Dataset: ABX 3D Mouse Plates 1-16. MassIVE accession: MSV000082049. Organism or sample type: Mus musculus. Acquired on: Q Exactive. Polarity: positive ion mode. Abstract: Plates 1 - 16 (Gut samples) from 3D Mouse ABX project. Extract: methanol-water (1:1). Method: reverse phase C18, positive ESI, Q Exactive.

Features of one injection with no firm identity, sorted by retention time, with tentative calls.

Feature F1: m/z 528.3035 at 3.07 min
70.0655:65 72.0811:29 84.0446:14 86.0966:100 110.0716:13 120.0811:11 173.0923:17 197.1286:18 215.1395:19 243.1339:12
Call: C24H42N5O8+; most likely C24H41N5O8 as [M+H]+. No structure assigned. A better scan would help confirm this.
Annotated peaks: 70.0655: C4H8N+ | 72.0811: C4H10N+ | 84.0446: C4H6NO+ | 86.0966: C5H12N+ | 110.0716: C5H8N3+ | 120.0811: C8H10N+ | 173.0923: C7H13N2O3+ | 197.1286: C10H17N2O2+ | 215.1395: C10H19N2O3+ | 243.1339: C11H19N2O4+

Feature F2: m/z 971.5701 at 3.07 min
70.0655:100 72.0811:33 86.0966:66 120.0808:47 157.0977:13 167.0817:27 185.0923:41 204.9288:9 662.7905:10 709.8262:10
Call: Ion formula probably C46H75N12O11+.
Annotated peaks: 70.0655: C4H8N+ | 72.0811: C4H10N+ | 86.0966: C5H12N+ | 120.0808: C8H10N+ | 157.0977: C7H13N2O2+ | 167.0817: C8H11N2O2+ | 185.0923: C8H13N2O3+

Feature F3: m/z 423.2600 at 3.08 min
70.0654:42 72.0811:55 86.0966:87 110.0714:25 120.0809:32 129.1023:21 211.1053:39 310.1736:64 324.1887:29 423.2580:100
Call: Ion formula probably C19H36N4NaO5+.
Annotated peaks: 70.0654: C4H8N+ | 72.0811: C4H10N+ | 86.0966: C5H12N+ | 110.0714: C5H8N3+ | 120.0809: C8H10N+ | 129.1023: C6H13N2O+ | 211.1053: C8H16N2NaO3+ | 310.1736: C13H25N3NaO4+ | 324.1887: C14H27N3NaO4+ loss of C5H9NO | 423.2580: C19H36N4NaO5+ precursor

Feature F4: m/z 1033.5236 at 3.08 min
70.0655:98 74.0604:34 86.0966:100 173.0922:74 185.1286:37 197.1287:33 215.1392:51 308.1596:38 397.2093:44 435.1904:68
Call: Small ions: 173.0922 C7H13N2O3+, 86.0966 C5H12N+, 74.0604 C3H8NO+, 70.0655 C4H8N+.

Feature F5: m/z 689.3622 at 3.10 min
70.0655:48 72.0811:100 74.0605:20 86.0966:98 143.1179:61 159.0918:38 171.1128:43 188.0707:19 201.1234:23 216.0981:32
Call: Ion formula probably C32H49N8O9+.
Annotated peaks: 70.0655: C4H8N+ | 72.0811: C4H10N+ | 74.0605: C3H8NO+ | 86.0966: C5H12N+ | 143.1179: C7H15N2O+ | 159.0918: C10H11N2+ | 171.1128: C8H15N2O2+ | 188.0707: C11H10NO2+ | 201.1234: C9H17N2O3+ | 216.0981: C8H14N3O4+

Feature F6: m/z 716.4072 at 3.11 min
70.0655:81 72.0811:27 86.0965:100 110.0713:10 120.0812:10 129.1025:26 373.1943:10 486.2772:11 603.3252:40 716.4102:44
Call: C32H55N9NaO8+; most likely C32H55N9O8 as [M+Na]+. No structure assigned. Another ion of the same compound would help confirm this.
Annotated peaks: 70.0655: C4H8N+ | 72.0811: C4H10N+ | 86.0965: C5H12N+ | 110.0713: C5H8N3+ | 120.0812: C8H10N+ | 129.1025: C6H13N2O+ | 716.4102: C32H55N9NaO8+ precursor

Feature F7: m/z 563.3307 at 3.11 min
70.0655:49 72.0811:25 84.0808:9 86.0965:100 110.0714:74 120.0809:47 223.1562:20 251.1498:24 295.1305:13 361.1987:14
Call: Ion formula probably C26H43N8O6+. Another ion of the same compound would help confirm this.
Annotated peaks: 70.0655: C4H8N+ | 72.0811: C4H10N+ | 84.0808: C5H10N+ | 86.0965: C5H12N+ | 110.0714: C5H8N3+ | 120.0809: C8H10N+ | 223.1562: C11H19N4O+ | 361.1987: C17H25N6O3+

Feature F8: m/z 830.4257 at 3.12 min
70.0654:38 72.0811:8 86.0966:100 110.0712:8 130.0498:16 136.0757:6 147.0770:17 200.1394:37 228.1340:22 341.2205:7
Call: Ion formula probably C35H60N9O14+.
Annotated peaks: 70.0654: C4H8N+ | 72.0811: C4H10N+ | 86.0966: C5H12N+ | 110.0712: C5H8N3+ | 130.0498: C5H8NO3+ | 136.0757: C8H10NO+ | 147.0770: C5H11N2O3+ | 200.1394: C9H18N3O2+ | 228.1340: C10H18N3O3+

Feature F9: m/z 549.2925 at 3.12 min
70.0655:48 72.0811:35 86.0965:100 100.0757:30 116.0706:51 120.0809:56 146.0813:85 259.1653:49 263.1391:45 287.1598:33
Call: C27H41N4O8+; most likely C27H40N4O8 as [M+H]+. No structure assigned.
Annotated peaks: 70.0655: C4H8N+ | 72.0811: C4H10N+ | 86.0965: C5H12N+ | 100.0757: C5H10NO+ | 116.0706: C5H10NO2+ | 120.0809: C8H10N+ | 146.0813: C6H12NO3+ | 259.1653: C12H23N2O4+ | 263.1391: C14H19N2O3+ | 287.1598: C13H23N2O5+

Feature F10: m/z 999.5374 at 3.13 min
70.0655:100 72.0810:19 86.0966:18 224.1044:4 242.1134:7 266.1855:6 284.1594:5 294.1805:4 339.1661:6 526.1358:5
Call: Small ions: 86.0966 C5H12N+, 72.0810 C4H10N+, 70.0655 C4H8N+.

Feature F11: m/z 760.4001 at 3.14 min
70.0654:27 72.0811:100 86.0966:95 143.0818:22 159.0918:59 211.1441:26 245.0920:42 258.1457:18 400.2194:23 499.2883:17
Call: C35H54N9O10+; most likely C35H53N9O10 as [M+H]+. No structure assigned. Class: Polypeptides.
Annotated peaks: 70.0654: C4H8N+ | 72.0811: C4H10N+ | 86.0966: C5H12N+ | 143.0818: C6H11N2O2+ | 159.0918: C10H11N2+ | 211.1441: C11H19N2O2+ | 245.0920: C13H13N2O3+

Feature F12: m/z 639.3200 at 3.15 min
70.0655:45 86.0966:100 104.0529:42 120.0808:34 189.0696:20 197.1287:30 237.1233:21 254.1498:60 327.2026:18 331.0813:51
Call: C29H47N6O8S+; most likely C29H46N6O8S as [M+H]+. No structure assigned.
Annotated peaks: 70.0655: C4H8N+ | 86.0966: C5H12N+ | 104.0529: C4H10NS+ | 120.0808: C8H10N+ | 197.1287: C10H17N2O2+ | 237.1233: C12H17N2O3+ | 254.1498: C12H20N3O3+

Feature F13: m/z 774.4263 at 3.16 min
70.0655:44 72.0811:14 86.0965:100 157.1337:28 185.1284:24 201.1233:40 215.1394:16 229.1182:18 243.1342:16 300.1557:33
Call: Small ions: 157.1337 C8H17N2O+, 86.0965 C5H12N+, 72.0811 C4H10N+, 70.0655 C4H8N+.

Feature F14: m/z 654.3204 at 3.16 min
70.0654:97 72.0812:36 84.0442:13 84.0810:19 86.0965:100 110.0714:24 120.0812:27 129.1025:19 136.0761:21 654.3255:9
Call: Ion formula probably C30H45N7NaO8+. Another ion of the same compound would help confirm this.
Annotated peaks: 70.0654: C4H8N+ | 72.0812: C4H10N+ | 84.0442: C4H6NO+ | 84.0810: C5H10N+ | 86.0965: C5H12N+ | 110.0714: C5H8N3+ | 120.0812: C8H10N+ | 129.1025: C6H13N2O+ | 136.0761: C8H10NO+ | 654.3255: C30H45N7NaO8+ precursor

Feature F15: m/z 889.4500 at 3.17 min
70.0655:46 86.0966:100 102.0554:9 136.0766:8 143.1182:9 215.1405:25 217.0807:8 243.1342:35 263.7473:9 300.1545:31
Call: Ion formula probably C38H65N8O16+.
Annotated peaks: 70.0655: C4H8N+ | 86.0966: C5H12N+ | 102.0554: C4H8NO2+ | 136.0766: C8H10NO+ | 143.1182: C7H15N2O+ | 243.1342: C11H19N2O4+

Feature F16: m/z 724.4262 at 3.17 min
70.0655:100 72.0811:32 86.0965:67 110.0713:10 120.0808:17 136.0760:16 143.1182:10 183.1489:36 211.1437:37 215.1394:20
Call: Small ions: 143.1182 C7H15N2O+, 136.0760 C8H10NO+, 120.0808 C8H10N+, 110.0713 C5H8N3+, 86.0965 C5H12N+, 72.0811 C4H10N+, 70.0655 C4H8N+.

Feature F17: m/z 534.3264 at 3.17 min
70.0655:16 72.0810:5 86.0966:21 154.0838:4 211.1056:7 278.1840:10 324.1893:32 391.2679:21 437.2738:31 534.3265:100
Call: C25H45N5NaO6+; most likely C25H45N5O6 as [M+Na]+. No structure assigned. Another ion of the same compound would help confirm this.
Annotated peaks: 70.0655: C4H8N+ | 72.0810: C4H10N+ | 86.0966: C5H12N+ | 154.0838: C6H13NNaO2+ | 211.1056: C8H16N2NaO3+ | 391.2679: C19H36N4NaO3+ | 437.2738: C20H38N4NaO5+ loss of C5H7NO | 534.3265: C25H45N5NaO6+ precursor

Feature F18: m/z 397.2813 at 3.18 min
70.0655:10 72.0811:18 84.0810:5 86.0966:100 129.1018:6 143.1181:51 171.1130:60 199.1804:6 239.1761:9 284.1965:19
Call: Ion formula probably C20H37N4O4+. Another ion of the same compound would help confirm this.
Annotated peaks: 70.0655: C4H8N+ | 72.0811: C4H10N+ | 84.0810: C5H10N+ | 86.0966: C5H12N+ | 129.1018: C6H13N2O+ | 143.1181: C7H15N2O+ | 171.1130: C8H15N2O2+ | 199.1804: C11H23N2O+ | 239.1761: C13H23N2O2+ | 284.1965: C14H26N3O3+

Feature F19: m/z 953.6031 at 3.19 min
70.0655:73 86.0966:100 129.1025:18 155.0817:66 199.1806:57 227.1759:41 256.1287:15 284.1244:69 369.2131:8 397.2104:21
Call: C45H81N10O12+; most likely C45H80N10O12 as [M+H]+. No structure assigned.
Annotated peaks: 70.0655: C4H8N+ | 86.0966: C5H12N+ | 129.1025: C6H13N2O+ | 155.0817: C7H11N2O2+ | 199.1806: C11H23N2O+ | 227.1759: C12H23N2O2+ | 256.1287: C11H18N3O4+

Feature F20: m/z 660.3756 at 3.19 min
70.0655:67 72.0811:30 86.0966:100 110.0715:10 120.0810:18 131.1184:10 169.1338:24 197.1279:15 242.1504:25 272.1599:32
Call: C32H50N7O8+; most likely C32H49N7O8 as [M+H]+. No structure assigned. A better scan would help confirm this.
Annotated peaks: 70.0655: C4H8N+ | 72.0811: C4H10N+ | 86.0966: C5H12N+ | 110.0715: C5H8N3+ | 120.0810: C8H10N+ | 131.1184: C6H15N2O+ | 169.1338: C9H17N2O+ | 197.1279: C10H17N2O2+ | 242.1504: C11H20N3O3+ | 272.1599: C12H22N3O4+
Candidates for C32H49N7O8 [M+H]+, with the chance of each: CC(C)CC(N)C(=O)NC(CCC(N)=O)C(=O)NC(Cc1ccccc1)C(=O)N1CCCC1C(=O)NC(C(=O)NCC(=O)O)C(C)C (in silico): 0.11 | other: 0.89

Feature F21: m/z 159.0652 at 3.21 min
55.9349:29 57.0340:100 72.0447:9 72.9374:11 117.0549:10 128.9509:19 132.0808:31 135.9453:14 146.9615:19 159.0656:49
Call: Ion formula probably C7H11O4+.

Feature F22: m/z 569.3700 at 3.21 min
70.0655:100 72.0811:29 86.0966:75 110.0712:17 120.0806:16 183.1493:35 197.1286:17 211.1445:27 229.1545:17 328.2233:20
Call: C27H49N6O7+; most likely C27H48N6O7 as [M+H]+. No structure assigned.
Annotated peaks: 70.0655: C4H8N+ | 72.0811: C4H10N+ | 86.0966: C5H12N+ | 110.0712: C5H8N3+ | 120.0806: C8H10N+ | 183.1493: C10H19N2O+ | 197.1286: C10H17N2O2+ | 211.1445: C11H19N2O2+ | 229.1545: C11H21N2O3+ | 328.2233: C16H30N3O4+

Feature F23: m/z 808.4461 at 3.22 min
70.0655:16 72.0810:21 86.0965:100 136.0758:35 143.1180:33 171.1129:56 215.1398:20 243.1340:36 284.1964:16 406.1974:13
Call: Small ions: 143.1180 C7H15N2O+, 86.0965 C5H12N+, 72.0810 C4H10N+, 70.0655 C4H8N+.

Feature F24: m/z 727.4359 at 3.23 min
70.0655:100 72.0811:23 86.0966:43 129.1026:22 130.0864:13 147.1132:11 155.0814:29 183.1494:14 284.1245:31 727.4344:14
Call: Small ions: 147.1132 C6H15N2O2+, 130.0864 C6H12NO2+, 129.1026 C6H13N2O+, 86.0966 C5H12N+, 72.0811 C4H10N+, 70.0655 C4H8N+.

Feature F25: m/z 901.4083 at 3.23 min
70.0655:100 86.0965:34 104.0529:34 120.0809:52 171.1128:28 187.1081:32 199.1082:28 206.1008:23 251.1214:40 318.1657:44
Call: Ion formula probably C42H61N8O12S+.
Annotated peaks: 70.0655: C4H8N+ | 86.0965: C5H12N+ | 104.0529: C4H10NS+ | 120.0809: C8H10N+ | 171.1128: C8H15N2O2+ | 187.1081: C8H15N2O3+ | 318.1657: C13H24N3O6+
Candidates for C42H60N8O12S [M+H]+, with the chance of each: CSCCC(N)C(=O)NC(Cc1ccccc1)C(=O)NC(C)C(=O)NC(CO)C(=O)NC(Cc1ccccc1)C(=O)N1CCCC1C(=O)NC(C(=O)NC(C(=O)O)C(C)O)C(C)O (in silico): 0.12 | other: 0.88

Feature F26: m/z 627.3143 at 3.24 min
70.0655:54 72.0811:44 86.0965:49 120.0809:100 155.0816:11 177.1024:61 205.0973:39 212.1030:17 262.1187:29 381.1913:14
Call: Small ions: 120.0809 C8H10N+, 86.0965 C5H12N+, 72.0811 C4H10N+, 70.0655 C4H8N+.

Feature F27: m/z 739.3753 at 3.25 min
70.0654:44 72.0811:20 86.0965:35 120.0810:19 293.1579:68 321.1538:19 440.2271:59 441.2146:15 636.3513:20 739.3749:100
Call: Ion formula probably C34H52N8NaO9+. Another ion of the same compound would help confirm this.
Annotated peaks: 70.0654: C4H8N+ | 72.0811: C4H10N+ | 86.0965: C5H12N+ | 120.0810: C8H10N+ | 739.3749: C34H52N8NaO9+ precursor

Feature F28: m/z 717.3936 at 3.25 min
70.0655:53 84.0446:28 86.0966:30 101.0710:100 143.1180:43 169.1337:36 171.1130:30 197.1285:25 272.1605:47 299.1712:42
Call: C34H53N8O9+; most likely C34H52N8O9 as [M+H]+. No structure assigned.
Annotated peaks: 70.0655: C4H8N+ | 84.0446: C4H6NO+ | 86.0966: C5H12N+ | 101.0710: C4H9N2O+ | 143.1180: C7H15N2O+ | 169.1337: C9H17N2O+ | 171.1130: C8H15N2O2+ | 197.1285: C10H17N2O2+ | 272.1605: C12H22N3O4+

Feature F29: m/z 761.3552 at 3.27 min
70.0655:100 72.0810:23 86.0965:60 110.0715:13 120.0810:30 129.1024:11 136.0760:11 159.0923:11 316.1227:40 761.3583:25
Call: Small ions: 159.0923 C10H11N2+, 136.0760 C8H10NO+, 129.1024 C6H13N2O+, 120.0810 C8H10N+, 86.0965 C5H12N+, 72.0810 C4H10N+, 70.0655 C4H8N+.

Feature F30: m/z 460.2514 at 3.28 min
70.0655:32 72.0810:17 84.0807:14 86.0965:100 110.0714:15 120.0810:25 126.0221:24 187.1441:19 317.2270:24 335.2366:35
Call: Ion formula probably C26H38NO4S+. Another ion of the same compound would help confirm this.
Annotated peaks: 70.0655: C4H8N+ | 72.0810: C4H10N+ | 84.0807: C5H10N+ | 86.0965: C5H12N+ | 120.0810: C8H10N+ | 126.0221: C2H8NO3S+ | 317.2270: C24H29+ | 335.2366: C24H31O+
